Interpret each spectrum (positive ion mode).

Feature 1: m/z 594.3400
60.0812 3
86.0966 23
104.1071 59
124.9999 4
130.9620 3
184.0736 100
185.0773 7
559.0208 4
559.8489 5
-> Best ion formula, uncertain: C28H53NO10P+. This scan alone may not settle the call. It comes off at 4.0 min.
Assigned peaks: 86.0966 C5H12N+; 104.1071 C5H14NO+; 124.9999 C2H6O4P+; 184.0736 C5H15NO4P+

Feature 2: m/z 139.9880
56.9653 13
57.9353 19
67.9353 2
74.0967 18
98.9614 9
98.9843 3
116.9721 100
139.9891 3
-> Reads as inorganic or metal-containing ion. It comes off at 4.0 min.

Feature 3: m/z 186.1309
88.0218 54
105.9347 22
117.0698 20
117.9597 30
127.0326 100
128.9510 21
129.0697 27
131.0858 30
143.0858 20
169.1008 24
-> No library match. Formula: undetermined. It comes off at 4.0 min.

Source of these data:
Organism: Mus musculus
Instrument: Q Exactive
Preparation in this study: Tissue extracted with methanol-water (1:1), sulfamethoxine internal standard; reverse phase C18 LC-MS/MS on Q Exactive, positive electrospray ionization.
Extract: methanol-water (1:1)
Material: kidney
Sex: female
Method: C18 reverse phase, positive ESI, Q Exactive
Study: ABX 3D Mouse Plates 17-21
Accession: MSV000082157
